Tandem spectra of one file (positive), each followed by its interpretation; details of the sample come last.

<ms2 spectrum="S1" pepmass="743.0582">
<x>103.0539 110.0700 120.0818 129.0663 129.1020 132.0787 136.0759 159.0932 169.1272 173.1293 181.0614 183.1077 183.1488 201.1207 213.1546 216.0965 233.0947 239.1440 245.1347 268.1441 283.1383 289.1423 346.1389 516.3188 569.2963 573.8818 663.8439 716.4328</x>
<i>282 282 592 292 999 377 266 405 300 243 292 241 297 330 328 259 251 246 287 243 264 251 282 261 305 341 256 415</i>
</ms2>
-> Fragments with one fitting formula: 103.0539 C8H7+. No formula scored well. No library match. Observed at 1.7 min.

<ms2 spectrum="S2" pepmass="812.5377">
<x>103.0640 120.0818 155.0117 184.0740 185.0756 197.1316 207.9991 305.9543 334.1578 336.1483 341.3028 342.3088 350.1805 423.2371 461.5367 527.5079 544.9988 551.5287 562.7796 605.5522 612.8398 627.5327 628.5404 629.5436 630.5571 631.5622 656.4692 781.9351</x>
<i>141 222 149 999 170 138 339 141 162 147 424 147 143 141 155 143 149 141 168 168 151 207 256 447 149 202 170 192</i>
<label>"" "C8H10N+" "" "" "" "C15H17+" "C5H7NO6P+" "" "" "" "C21H41O3+" "" "" "C23H35O7+" "" "" "" "" "" "" "" "C41H71O4+" "C37H75NO4P+" "" "" "C41H75O4+" "" ""</label>
</ms2>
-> Ion formula probably C44H79NO10P+. Likely class: Glycerophospholipids. Estimated probability 0.57. Observed at 2.0 min.

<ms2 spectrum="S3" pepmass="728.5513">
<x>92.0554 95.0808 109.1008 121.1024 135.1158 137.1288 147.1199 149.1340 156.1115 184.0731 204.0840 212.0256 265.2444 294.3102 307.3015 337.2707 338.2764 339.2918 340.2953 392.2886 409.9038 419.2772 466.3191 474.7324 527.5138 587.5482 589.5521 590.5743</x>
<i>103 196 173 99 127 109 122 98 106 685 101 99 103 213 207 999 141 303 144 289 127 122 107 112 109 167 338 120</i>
<label>"" "" "C8H13+" "" "C10H15+" "" "" "" "" "C5H15NO4P+" "" "" "" "" "" "C21H37O3+" "" "" "" "C20H43NO4P+" "" "" "" "" "C37H67O+" "C36H76O3P+" "C39H73O3+" ""</label>
</ms2>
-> Ion formula probably C41H79NO7P+. Estimated probability 0.57. Observed at 2.4 min.

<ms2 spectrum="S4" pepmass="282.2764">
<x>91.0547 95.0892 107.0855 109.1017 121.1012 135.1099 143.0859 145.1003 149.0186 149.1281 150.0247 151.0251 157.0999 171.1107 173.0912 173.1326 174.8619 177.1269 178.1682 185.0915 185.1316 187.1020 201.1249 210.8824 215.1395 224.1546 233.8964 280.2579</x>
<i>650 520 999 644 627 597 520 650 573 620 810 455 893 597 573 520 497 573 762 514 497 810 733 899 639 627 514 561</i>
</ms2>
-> Ion formula probably C18H36NO+. The call may need more than this one scan. Some main peaks are unassigned, so the spectrum may be mixed. Observed at 2.7 min.

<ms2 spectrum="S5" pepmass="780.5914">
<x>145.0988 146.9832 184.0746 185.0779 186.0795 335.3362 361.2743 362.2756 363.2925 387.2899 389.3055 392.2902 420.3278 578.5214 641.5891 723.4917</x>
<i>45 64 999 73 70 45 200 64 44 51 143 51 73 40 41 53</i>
<label>"" "C4H4O4P+" "C12H10NO+" "" "" "" "C23H37O3+" "" "" "C25H39O3+" "C25H41O3+" "C20H43NO4P+" "" "C33H73NO4P+" "C43H77O3+" ""</label>
</ms2>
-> Ion formula probably C45H83NO7P+. Observed at 2.8 min.

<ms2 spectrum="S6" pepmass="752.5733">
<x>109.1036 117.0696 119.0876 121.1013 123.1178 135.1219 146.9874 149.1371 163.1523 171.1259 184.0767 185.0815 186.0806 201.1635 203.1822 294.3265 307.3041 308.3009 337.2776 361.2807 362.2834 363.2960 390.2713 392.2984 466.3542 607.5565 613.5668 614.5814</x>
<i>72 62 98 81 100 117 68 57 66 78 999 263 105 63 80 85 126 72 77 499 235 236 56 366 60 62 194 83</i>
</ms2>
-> Fragments with one fitting formula: 123.1178 C9H15+, 121.1013 C9H13+, 117.0696 C9H9+. No formula scored well. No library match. Observed at 2.9 min.

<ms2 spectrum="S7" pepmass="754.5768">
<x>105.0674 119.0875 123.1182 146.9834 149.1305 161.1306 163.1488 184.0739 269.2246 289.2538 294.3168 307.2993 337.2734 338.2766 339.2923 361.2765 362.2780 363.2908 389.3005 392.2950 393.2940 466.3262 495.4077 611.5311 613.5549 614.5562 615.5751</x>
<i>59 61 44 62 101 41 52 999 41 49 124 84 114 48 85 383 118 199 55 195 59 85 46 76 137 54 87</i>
<label>"" "" "" "C4H4O4P+" "" "" "C12H19+" "" "C20H29+" "C20H33O+" "C20H40N+" "C21H39O+" "C21H37O3+" "" "" "" "" "" "C25H41O3+" "C27H38NO+" "" "C23H49NO6P+" "" "" "C41H73O3+" "" ""</label>
</ms2>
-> Ion formula probably C43H81NO7P+. Estimated probability 0.72. Observed at 3.0 min.

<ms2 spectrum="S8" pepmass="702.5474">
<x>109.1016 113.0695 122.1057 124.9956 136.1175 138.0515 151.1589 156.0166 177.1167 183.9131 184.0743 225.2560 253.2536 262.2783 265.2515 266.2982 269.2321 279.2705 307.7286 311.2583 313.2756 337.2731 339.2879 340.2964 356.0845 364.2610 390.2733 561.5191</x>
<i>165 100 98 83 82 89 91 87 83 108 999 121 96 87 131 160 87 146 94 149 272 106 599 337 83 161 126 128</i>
<label>"C8H13+" "" "" "" "" "" "" "" "" "" "" "C16H33+" "C17H33O+" "" "C18H33O+" "" "" "" "" "C19H35O3+" "" "C21H37O3+" "C21H39O3+" "" "" "" "C20H41NO4P+" "C37H69O3+"</label>
</ms2>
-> Ion formula probably C39H77NO7P+. This scan alone may not settle the call. Estimated probability 0.76. Observed at 3.0 min.

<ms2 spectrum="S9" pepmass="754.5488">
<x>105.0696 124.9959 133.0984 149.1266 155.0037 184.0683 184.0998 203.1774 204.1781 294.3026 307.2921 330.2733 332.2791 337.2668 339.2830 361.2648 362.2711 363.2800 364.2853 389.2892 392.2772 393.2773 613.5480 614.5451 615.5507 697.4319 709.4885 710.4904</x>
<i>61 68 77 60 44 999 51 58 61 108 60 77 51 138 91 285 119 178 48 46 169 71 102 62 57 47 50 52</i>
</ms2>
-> Ion formula probably C41H77N3O7P+. Observed at 3.1 min.

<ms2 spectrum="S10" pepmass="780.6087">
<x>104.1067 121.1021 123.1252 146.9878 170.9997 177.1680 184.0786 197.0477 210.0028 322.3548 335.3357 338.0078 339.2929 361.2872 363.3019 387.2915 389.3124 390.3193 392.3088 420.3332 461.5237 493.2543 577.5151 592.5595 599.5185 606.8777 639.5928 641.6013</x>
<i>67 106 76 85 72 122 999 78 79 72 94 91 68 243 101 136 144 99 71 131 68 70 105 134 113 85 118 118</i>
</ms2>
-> Neutral losses: C2H8NO4P to 639.5928. Fragments with one fitting formula: 121.1021 C9H13+, 104.1067 C5H14NO+. No formula scored well. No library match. Observed at 3.4 min.

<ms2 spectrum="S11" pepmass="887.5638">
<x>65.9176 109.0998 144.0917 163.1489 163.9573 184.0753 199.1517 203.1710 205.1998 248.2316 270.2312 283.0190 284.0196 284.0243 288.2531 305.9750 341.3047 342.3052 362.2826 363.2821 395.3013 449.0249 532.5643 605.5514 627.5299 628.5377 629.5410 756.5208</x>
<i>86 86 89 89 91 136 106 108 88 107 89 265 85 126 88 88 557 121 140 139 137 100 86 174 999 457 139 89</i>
<label>"" "C8H13+" "" "C12H19+" "" "" "" "" "" "" "" "C8H12O9P+" "" "" "" "" "C21H41O3+" "" "" "" "C20H43O7+" "" "" "C39H73O4+" "" "" "" ""</label>
</ms2>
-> Ion C47H84O13P+, likely [M+H]+ of C47H83O13P; structure open. Estimated probability 0.78. Observed at 3.6 min.

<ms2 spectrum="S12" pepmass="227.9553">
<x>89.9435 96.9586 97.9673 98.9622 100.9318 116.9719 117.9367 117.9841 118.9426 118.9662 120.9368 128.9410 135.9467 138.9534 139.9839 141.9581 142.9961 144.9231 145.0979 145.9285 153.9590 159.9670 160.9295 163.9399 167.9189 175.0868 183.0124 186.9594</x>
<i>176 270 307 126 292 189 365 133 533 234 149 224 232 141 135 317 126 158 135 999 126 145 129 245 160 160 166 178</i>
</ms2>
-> Neutral losses: CH2O2 + H2O to 163.9399. No formula scored well. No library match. Observed at 4.3 min.

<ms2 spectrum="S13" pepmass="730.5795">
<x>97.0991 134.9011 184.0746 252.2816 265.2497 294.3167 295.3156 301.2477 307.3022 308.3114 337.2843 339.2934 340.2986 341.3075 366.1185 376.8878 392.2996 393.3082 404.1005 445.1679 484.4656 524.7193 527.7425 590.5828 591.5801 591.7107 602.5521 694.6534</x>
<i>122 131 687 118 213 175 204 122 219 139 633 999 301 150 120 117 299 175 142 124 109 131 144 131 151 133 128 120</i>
<label>"" "" "C12H10NO+" "" "C18H33O+" "C20H40N+" "" "" "" "" "C18H42O3P+" "" "" "" "" "" "" "" "" "" "" "" "" "C39H76NO2+" "" "" "C39H72NO3+" ""</label>
</ms2>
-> Ion formula probably C41H81NO7P+. This scan alone may not settle the call. Estimated probability 0.71. Observed at 6.3 min.

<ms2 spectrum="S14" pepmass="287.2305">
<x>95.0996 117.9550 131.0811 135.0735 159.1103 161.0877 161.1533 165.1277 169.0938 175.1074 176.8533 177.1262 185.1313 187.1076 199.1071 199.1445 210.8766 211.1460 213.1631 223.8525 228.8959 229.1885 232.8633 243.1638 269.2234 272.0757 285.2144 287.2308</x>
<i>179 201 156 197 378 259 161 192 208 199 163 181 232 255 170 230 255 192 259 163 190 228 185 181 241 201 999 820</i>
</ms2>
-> Fragments with one fitting formula: 161.1533 C9H21O2+. No formula scored well. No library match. Observed at 6.7 min.

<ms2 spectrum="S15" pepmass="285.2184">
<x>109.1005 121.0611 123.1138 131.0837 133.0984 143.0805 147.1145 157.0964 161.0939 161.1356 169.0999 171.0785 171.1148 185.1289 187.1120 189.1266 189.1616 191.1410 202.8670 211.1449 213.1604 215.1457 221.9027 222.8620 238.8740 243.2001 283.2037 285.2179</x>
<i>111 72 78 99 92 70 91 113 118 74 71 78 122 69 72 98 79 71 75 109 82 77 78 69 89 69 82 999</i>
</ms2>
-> Ion formula probably C20H29O+. This scan alone may not settle the call. Observed at 6.7 min.

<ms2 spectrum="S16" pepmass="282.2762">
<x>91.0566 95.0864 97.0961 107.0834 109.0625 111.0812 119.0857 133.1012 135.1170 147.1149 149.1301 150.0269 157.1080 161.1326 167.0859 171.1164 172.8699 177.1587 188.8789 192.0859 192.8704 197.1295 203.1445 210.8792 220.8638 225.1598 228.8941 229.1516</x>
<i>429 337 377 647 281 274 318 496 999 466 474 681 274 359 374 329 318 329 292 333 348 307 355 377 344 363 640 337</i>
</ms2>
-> No formula scored well. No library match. Observed at 6.7 min.

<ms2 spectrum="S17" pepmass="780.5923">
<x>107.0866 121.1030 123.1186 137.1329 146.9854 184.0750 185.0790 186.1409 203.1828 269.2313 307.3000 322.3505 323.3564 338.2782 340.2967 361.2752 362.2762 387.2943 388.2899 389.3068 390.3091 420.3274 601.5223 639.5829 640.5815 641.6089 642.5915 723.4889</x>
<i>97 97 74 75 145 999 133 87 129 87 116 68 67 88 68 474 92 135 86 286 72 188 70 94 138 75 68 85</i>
<label>"C8H11+" "" "" "C10H17+" "" "C12H10NO+" "" "" "" "" "C21H39O+" "" "" "C17H41NO3P+" "" "" "" "" "" "" "" "" "" "C40H80O3P+" "" "" "" ""</label>
</ms2>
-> Ion formula probably C45H83NO7P+. Observed at 6.8 min.

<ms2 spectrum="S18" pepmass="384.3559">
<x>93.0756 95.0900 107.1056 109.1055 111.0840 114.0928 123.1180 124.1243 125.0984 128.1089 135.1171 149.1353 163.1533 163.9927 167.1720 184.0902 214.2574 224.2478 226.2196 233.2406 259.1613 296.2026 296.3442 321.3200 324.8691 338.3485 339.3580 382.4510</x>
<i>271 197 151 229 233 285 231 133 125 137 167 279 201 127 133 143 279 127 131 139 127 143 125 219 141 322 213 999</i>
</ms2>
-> Neutral losses: CH2O2 to 338.3485. Fragments with one fitting formula: 135.1171 C10H15+. No formula scored well. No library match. Observed at 6.9 min.

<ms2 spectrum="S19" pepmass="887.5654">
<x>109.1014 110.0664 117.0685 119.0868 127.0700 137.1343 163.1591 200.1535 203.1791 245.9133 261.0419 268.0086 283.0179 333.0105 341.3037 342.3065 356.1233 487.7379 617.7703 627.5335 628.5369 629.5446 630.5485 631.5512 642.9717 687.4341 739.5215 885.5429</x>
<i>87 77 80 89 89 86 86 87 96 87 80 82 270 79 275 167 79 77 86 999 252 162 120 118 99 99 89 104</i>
<label>"C8H13+" "" "C9H9+" "" "" "" "" "" "C15H23+" "" "" "" "" "" "C21H41O3+" "" "" "" "" "C41H71O4+" "" "" "" "" "" "" "" ""</label>
</ms2>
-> Ion C47H84O13P+, likely [M+H]+ of C47H83O13P; structure open. Likely class: Glycerophospholipids. Estimated probability 0.74. Observed at 7.5 min.

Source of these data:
MS platform: maXis
Method: aqueous extract, maXis
Run type: blank
Study: Human dataset
Keywords: Human, Gastrointestinal tract
